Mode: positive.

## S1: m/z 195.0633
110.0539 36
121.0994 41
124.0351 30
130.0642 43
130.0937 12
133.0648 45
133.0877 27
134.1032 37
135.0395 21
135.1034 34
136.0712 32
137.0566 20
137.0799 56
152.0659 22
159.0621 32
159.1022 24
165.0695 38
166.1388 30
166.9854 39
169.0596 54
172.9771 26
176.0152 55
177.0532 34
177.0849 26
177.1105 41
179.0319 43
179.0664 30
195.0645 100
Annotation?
Fragments with one fitting formula: 130.0642 C9H8N+. Commonly read as 130.0642 (indole methylene), though other structures fit. Eluted at 1.2 min.

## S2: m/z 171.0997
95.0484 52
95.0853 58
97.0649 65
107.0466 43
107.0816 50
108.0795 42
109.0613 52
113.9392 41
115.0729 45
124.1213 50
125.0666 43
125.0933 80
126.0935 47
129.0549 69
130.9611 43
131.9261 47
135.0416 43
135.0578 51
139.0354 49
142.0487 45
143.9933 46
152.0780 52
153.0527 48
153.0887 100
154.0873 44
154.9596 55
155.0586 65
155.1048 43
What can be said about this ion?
Precursor loses H2O to 153.0887, CH2O2 to 125.0933. Fragments with one fitting formula: 108.0795 C7H10N+, 97.0649 C6H9O+, 95.0853 C7H11+. Eluted at 1.3 min.

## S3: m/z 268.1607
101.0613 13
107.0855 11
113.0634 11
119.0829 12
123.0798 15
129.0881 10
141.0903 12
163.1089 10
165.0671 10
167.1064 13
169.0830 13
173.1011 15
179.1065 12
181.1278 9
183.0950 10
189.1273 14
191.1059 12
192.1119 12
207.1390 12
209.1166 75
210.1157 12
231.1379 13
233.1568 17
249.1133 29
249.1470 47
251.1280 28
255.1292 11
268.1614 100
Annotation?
Not annotated. Eluted at 3.1 min.

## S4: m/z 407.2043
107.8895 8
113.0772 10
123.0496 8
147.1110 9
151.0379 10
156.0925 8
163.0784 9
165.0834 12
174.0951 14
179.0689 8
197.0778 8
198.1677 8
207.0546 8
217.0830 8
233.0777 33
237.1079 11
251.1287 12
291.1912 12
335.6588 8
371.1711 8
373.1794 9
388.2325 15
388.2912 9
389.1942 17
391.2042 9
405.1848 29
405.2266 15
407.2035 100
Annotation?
Tentative composition C20H32NaO7+. Eluted at 3.8 min.

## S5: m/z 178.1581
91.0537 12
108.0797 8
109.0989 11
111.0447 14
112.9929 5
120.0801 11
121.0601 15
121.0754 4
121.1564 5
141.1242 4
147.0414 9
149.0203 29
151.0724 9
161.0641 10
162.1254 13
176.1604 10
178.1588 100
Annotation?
Fragments with one fitting formula: 120.0801 C8H10N+, 108.0797 C7H10N+, 91.0537 C7H7+. Commonly read as 120.0801 (phenylalanine immonium), 91.0537 (benzyl or tropylium), though other structures fit. Eluted at 4.8 min.

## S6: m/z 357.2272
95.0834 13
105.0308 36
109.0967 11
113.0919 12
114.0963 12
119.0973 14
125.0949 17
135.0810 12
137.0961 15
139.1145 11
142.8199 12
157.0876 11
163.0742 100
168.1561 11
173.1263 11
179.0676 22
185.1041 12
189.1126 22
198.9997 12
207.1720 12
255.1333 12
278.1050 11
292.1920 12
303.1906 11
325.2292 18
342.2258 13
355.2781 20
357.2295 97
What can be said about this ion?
Fragments with one fitting formula: 137.0961 C9H13O+. Eluted at 5.3 min.

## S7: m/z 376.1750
80.9135 3
91.9388 3
101.0589 4 C5H9O2+
105.0322 13 C7H5O+ benzoyl
106.0353 4
109.0989 3
116.0819 2
116.9251 2
147.1173 3
149.0593 100 C9H9O2+ (*CCOC(=O)c1ccccc1)
150.0636 11
154.1617 2
165.1295 3
201.1483 4
202.1530 3
235.1626 2
275.0738 2
281.2451 2
283.1067 2
283.2071 2
299.2532 3
312.1727 2
317.2719 3
337.1050 2
339.1757 3
339.2521 2
343.2437 3
365.6623 2
What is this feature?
[M+NH4]+ of C20H22O6, probably Triethylene glycol dibenzoate, O=C(OCCOCCOCCOC(=O)c1ccccc1)c1ccccc1. Class: Benzene and substituted derivatives. A better scan would help confirm this. Eluted at 5.6 min.
Possible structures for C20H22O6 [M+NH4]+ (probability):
Triethylene glycol dibenzoate, O=C(OCCOCCOCCOC(=O)c1ccccc1)c1ccccc1 (90%)
none of these (10%)

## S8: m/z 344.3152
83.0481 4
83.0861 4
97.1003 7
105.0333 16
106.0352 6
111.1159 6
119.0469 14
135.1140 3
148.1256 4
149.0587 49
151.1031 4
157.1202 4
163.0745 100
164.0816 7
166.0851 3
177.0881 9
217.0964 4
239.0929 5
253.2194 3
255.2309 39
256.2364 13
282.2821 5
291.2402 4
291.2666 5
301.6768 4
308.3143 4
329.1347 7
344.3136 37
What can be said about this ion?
Tentative composition C20H42NO3+. Eluted at 5.8 min.

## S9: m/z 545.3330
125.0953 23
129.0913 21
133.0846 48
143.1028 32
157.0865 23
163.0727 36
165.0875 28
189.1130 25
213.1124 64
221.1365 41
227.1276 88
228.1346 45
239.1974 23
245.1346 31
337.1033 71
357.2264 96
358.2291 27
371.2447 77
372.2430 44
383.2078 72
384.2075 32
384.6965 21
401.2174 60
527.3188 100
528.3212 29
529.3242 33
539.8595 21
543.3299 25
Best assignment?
Ion formula C28H49O10+; adduct and structure open. A better scan would help confirm this. Eluted at 6.3 min.

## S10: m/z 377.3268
83.0843 4 C6H11+
85.0993 9
86.1009 3
89.0577 27
91.0751 4 C4H11O2+
99.1156 9 C7H15+
107.0694 7 C4H11O3+
123.0409 4
125.1490 3
133.0852 24
134.0887 4
143.1076 3
150.0625 6
151.1011 3
151.1432 3
166.0850 3
173.8122 3
177.1128 12
183.2115 9
195.1227 76 C8H19O5+ (loss of C13H26)
196.1274 9
227.2356 4 C15H31O+ (loss of C6H14O4)
232.1301 3
235.0253 3
274.1908 4
333.3071 3
363.3066 6
377.3270 100 C21H45O5+ precursor
What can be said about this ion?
Ion C21H45O5+, likely [M+H]+ of C21H44O5; structure open. A better scan would help confirm this. Eluted at 6.8 min.
Possible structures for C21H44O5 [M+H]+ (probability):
2-[2-[2-(2-tridecoxyethoxy)ethoxy]ethoxy]ethanol, CCCCCCCCCCCCCOCCOCCOCCOCCO (30%)
1-[2-[2-[2-(2-hexoxyethoxy)ethoxy]ethoxy]ethoxy]heptane, CCCCCCCOCCOCCOCCOCCOCCCCCC (4%)
2-[2-[2-(2-tridecan-5-yloxyethoxy)ethoxy]ethoxy]ethanol, CCCCCCCCC(CCCC)OCCOCCOCCOCCO (4%)
2-[2-[2-(2-tridecan-6-yloxyethoxy)ethoxy]ethoxy]ethanol, CCCCCCCC(CCCCC)OCCOCCOCCOCCO (4%)
2-[2-[2-(2-tridecan-7-yloxyethoxy)ethoxy]ethoxy]ethanol, CCCCCCC(CCCCCC)OCCOCCOCCOCCO (4%)
none of these (54%)

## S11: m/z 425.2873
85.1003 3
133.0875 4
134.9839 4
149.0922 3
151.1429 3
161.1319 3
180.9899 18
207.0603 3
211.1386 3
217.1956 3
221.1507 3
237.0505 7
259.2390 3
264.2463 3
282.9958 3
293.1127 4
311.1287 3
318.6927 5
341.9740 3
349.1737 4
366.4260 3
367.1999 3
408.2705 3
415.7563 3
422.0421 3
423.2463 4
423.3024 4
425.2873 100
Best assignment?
Tentative composition C22H42NaO6+. Another ion of the same compound would help confirm this. Eluted at 7.5 min.

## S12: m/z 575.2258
133.0878 9
146.0956 10
152.9645 8
166.0929 8
169.1193 8 C8H18NaO2+
175.0962 8 C8H15O4+
227.1984 18 C14H27O2+
228.2113 8
233.0869 7
233.0950 9 C17H13O+
235.1383 9
242.2848 12
255.2290 8
261.1087 41 C13H18NaO4+
263.1281 9 C15H19O4+
263.1526 7
291.2045 8
337.1061 100 C20H17O5+
338.1067 35
338.1552 9
339.1356 8
365.1346 50
365.1770 11
366.1397 9
517.5380 9
563.3463 8
567.3732 9
573.3942 8
Best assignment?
Tentative composition C31H36NaO9+. A better scan would help confirm this. Eluted at 9.9 min.

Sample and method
Source: Homo sapiens
Instrument: maXis
Preparation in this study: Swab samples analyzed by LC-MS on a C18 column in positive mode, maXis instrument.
Run details: material: skin swab, navel; method: C18 column, positive mode, maXis
Project: Surferbiome London
